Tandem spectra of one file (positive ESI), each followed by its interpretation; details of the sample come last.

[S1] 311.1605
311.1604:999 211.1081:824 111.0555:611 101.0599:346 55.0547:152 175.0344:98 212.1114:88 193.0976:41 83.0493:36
Ion formula C15H23N2O5+; adduct and structure open. This scan alone may not settle the call. Estimated probability 0.94. Retention time: 1.2 min.
Fragment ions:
m/z 55.0547 C4H7+
m/z 83.0493 C5H7O+
m/z 101.0599 C5H9O2+
m/z 111.0555 C5H7N2O+
m/z 175.0344 C5H7N2O5+
m/z 193.0976 C10H13N2O2+
m/z 211.1081 C10H15N2O3+
m/z 311.1604 C15H23N2O5+ (precursor)

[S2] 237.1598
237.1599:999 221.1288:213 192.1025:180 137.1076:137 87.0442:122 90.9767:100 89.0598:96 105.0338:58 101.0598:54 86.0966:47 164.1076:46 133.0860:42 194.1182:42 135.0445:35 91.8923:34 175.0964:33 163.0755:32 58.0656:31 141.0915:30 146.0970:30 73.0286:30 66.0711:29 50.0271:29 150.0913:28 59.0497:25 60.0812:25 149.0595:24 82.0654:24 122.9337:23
Best ion formula, uncertain: C13H21N2O2+. Estimated probability 0.76. Retention time: 1.3 min.
Fragment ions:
m/z 58.0656 C3H8N+
m/z 59.0497 C3H7O+
m/z 60.0812 C3H10N+
m/z 73.0286 C3H5O2+
m/z 82.0654 C5H8N+
m/z 86.0966 C5H12N+
m/z 87.0442 C4H7O2+
m/z 101.0598 C5H9O2+
m/z 105.0338 C7H5O+
m/z 135.0445 C8H7O2+
m/z 137.1076 C8H13N2+
m/z 141.0915 C8H13O2+ loss of C5H8N2
m/z 146.0970 C10H12N+ loss of C3H9NO2
m/z 149.0595 C9H9O2+ loss of C4H12N2
m/z 150.0913 C9H12NO+ loss of C4H9NO
m/z 163.0755 C10H11O2+ loss of C3H10N2
m/z 164.1076 C10H14NO+ loss of C3H7NO
m/z 192.1025 C11H14NO2+ loss of C2H7N
m/z 194.1182 C11H16NO2+ loss of C2H5N
m/z 221.1288 C12H17N2O2+ loss of CH4
m/z 237.1599 C13H21N2O2+ (precursor)

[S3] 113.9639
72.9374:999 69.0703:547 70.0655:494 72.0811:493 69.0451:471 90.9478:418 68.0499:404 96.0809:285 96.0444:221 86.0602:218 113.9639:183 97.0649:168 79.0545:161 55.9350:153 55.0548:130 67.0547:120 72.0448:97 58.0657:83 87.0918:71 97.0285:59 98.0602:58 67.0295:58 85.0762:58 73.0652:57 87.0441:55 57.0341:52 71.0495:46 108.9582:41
Likely iron adduct ion: FeC2H4NO+. Estimated probability 0.97. Retention time: 1.3 min.

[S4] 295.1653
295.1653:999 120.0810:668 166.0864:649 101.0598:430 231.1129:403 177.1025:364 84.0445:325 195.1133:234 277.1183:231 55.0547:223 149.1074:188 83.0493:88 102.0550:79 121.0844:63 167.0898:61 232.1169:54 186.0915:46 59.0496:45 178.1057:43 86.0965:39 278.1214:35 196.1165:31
Tentatively H-Leu-Tyr-OH, CC(C)CC(N)C(=O)NC(Cc1ccc(O)cc1)C(=O)O or a related isomer (C15H22N2O4, [M+H]+). This scan alone may not settle the call. Estimated probability 0.63. Retention time: 1.3 min.
Fragment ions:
m/z 55.0547 C4H7+
m/z 59.0496 C3H7O+
m/z 83.0493 C5H7O+
m/z 84.0445 C4H6NO+
m/z 86.0965 C5H12N+
m/z 101.0598 C5H9O2+
m/z 102.0550 C4H8NO2+
m/z 120.0810 C8H10N+
m/z 149.1074 C9H13N2+
m/z 166.0864 C9H12NO2+
m/z 177.1025 C10H13N2O+
m/z 186.0915 C12H12NO+
m/z 195.1133 C10H15N2O2+
m/z 231.1129 C13H15N2O2+ loss of C2H8O2
m/z 295.1653 C15H23N2O4+ (precursor)
Structure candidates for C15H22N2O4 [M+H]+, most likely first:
Ile-Tyr, CCC(C)C(N)C(=O)NC(Cc1ccc(O)cc1)C(=O)O 0.06
H-Leu-Tyr-OH, CC(C)CC(N)C(=O)NC(Cc1ccc(O)cc1)C(=O)O 0.04
other 0.90

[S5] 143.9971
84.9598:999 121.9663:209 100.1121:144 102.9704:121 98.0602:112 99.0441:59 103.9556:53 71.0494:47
Not annotated. Retention time: 1.2 min.

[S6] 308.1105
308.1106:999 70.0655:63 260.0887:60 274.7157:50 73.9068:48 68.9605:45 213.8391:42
Best ion formula, uncertain: C13H19NNaO6+. This scan alone may not settle the call. Retention time: 1.3 min.

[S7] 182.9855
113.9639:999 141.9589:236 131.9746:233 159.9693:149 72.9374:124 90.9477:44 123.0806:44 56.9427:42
Reads as inorganic or metal-containing ion. Estimated probability 0.80. Retention time: 1.3 min.

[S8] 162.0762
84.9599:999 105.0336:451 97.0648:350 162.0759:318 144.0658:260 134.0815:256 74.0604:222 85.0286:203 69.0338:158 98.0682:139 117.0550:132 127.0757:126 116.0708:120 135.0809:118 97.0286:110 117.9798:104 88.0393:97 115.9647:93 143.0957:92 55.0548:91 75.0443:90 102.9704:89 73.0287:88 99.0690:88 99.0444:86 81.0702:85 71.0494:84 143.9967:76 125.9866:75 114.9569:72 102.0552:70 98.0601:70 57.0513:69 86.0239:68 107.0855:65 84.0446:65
Ion formula C6H12NO4+; adduct and structure open. Retention time: 1.2 min.

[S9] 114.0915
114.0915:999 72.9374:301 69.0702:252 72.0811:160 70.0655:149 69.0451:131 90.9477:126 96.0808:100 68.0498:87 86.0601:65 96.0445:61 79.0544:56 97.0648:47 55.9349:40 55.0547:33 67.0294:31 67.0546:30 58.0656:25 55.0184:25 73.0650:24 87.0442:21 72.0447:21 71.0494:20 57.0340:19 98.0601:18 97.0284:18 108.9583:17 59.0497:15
C6H12NO+; most likely C6H11NO as [M+H]+. No structure assigned. Estimated probability 0.79. Retention time: 1.3 min.
Fragment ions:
m/z 55.0184 C3H3O+ loss of C3H9N
m/z 55.0547 C4H7+ loss of C2H5NO
m/z 57.0340 C3H5O+ loss of C3H7N
m/z 58.0656 C3H8N+ loss of C3H4O
m/z 59.0497 C3H7O+ loss of C3H5N
m/z 67.0546 C5H7+ loss of CH5NO
m/z 68.0498 C4H6N+ loss of C2H6O
m/z 69.0702 C5H9+ loss of CH3NO
m/z 70.0655 C4H8N+ loss of C2H4O
m/z 71.0494 C4H7O+ loss of C2H5N
m/z 72.0447 C3H6NO+ loss of C3H6
m/z 72.0811 C4H10N+ loss of C2H2O
m/z 73.0650 C4H9O+ loss of C2H3N
m/z 79.0544 C6H7+ loss of H2O + NH3
m/z 86.0601 C4H8NO+ loss of C2H4
m/z 96.0808 C6H10N+ loss of H2O
m/z 97.0648 C6H9O+ loss of NH3
m/z 98.0601 C5H8NO+ loss of CH4
m/z 114.0915 C6H12NO+ (precursor)
Structure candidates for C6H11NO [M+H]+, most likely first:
Caprolactam, OC1=NCCCCC1 0.26
3-iminohexan-2-one, CCCC(=N)C(C)=O 0.05
other 0.69

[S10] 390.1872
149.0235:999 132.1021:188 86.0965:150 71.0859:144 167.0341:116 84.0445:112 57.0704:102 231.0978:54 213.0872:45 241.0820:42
Tentatively Glu-Glu-Ile, CCC(C)C(NC(=O)C(CCC(=O)O)NC(=O)C(N)CCC(=O)O)C(=O)O or a related isomer (C16H27N3O8, [M+H]+). Estimated probability 0.51. Retention time: 1.3 min.
Fragment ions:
m/z 57.0704 C4H9+
m/z 71.0859 C5H11+
m/z 84.0445 C4H6NO+
m/z 86.0965 C5H12N+
m/z 132.1021 C6H14NO2+
m/z 149.0235 C8H5O3+
m/z 167.0341 C8H7O4+
m/z 213.0872 C9H13N2O4+
m/z 231.0978 C9H15N2O5+
m/z 241.0820 C10H13N2O5+
Structure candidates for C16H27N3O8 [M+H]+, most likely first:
Glu-Glu-Leu, CC(C)CC(NC(=O)C(CCC(=O)O)NC(=O)C(N)CCC(=O)O)C(=O)O 0.30
Glu-Glu-Ile, CCC(C)C(NC(=O)C(CCC(=O)O)NC(=O)C(N)CCC(=O)O)C(=O)O 0.13
other 0.57

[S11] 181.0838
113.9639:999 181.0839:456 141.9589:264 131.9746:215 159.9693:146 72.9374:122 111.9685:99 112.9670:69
Ion formula C8H14NaO3+; adduct and structure open. This ion alone may not settle the call. Some main peaks are unassigned, so the spectrum may be mixed. Retention time: 1.2 min.

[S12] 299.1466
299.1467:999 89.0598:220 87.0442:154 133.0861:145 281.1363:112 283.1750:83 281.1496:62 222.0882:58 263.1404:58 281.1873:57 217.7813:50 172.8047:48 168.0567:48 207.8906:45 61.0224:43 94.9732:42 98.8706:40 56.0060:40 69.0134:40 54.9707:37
Losses from the precursor: H2O to 281.1363. Low-mass fragments fit 133.0861 C6H13O3+, 89.0598 C4H9O2+, 87.0442 C4H7O2+. Commonly read as 133.0861 (polyethylene glycol unit), 89.0598 (polyethylene glycol unit), though other structures fit. Retention time: 1.3 min.

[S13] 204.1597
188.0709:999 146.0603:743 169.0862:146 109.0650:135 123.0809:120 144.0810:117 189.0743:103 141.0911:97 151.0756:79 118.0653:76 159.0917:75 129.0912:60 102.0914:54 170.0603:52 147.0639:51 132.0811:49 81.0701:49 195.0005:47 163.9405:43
Best ion formula, uncertain: C10H22NO3+. The call may need more than this one scan. Some main peaks are unassigned, so the spectrum may be mixed. Retention time: 1.3 min.

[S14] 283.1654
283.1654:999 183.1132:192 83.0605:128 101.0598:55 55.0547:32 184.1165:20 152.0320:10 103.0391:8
Best ion formula, uncertain: C14H23N2O4+. Estimated probability 0.62. Retention time: 1.2 min.
Fragment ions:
m/z 55.0547 C4H7+
m/z 83.0605 C4H7N2+
m/z 101.0598 C5H9O2+
m/z 103.0391 C4H7O3+
m/z 183.1132 C9H15N2O2+
m/z 283.1654 C14H23N2O4+ (precursor)
Structure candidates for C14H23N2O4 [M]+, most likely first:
Cc1n(CCCCC(=O)O)cc[n+]1CCCCC(=O)O (in silico) 0.16
other 0.84

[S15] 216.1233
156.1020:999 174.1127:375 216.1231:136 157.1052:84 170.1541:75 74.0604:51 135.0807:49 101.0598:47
C10H18NO4+; most likely C10H17NO4 as [M+H]+. No structure assigned. Estimated probability 0.74. Retention time: 1.3 min.
Fragment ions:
m/z 74.0604 C3H8NO+
m/z 101.0598 C5H9O2+
m/z 135.0807 C9H11O+ loss of CH7NO3
m/z 156.1020 C8H14NO2+ loss of C2H4O2
m/z 174.1127 C8H16NO3+ loss of C2H2O
m/z 216.1231 C10H18NO4+ (precursor)

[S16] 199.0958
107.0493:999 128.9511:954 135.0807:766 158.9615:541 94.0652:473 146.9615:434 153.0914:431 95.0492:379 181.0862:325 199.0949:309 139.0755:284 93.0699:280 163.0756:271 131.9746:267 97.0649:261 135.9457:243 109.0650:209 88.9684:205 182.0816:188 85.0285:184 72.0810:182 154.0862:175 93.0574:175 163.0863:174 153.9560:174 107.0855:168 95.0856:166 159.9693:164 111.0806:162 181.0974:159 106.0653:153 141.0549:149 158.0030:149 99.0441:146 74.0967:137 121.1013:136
C10H15O4+; most likely C10H14O4 as [M+H]+. No structure assigned. This scan alone may not settle the call. Estimated probability 0.84. Retention time: 1.2 min.
Fragment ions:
m/z 85.0285 C4H5O2+
m/z 93.0699 C7H9+
m/z 95.0492 C6H7O+
m/z 95.0856 C7H11+
m/z 97.0649 C6H9O+
m/z 99.0441 C5H7O2+
m/z 107.0493 C7H7O+ loss of C3H8O3
m/z 107.0855 C8H11+ loss of C2H4O4
m/z 109.0650 C7H9O+ loss of C3H6O3
m/z 111.0806 C7H11O+ loss of C3H4O3
m/z 121.1013 C9H13+ loss of CH2O4
m/z 135.0807 C9H11O+ loss of CH2O2 + H2O
m/z 139.0755 C8H11O2+ loss of C2H4O2
m/z 141.0549 C7H9O3+ loss of C3H6O
m/z 153.0914 C9H13O2+ loss of CH2O2
m/z 163.0756 C10H11O2+ loss of 2 H2O
m/z 181.0862 C10H13O3+ loss of H2O
m/z 199.0949 C10H15O4+ (precursor)

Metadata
Sample origin: Homo sapiens
MS platform: Q Exactive
Study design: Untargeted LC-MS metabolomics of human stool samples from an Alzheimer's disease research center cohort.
Material: stool
Study: U19 Stanford ADRC Samples
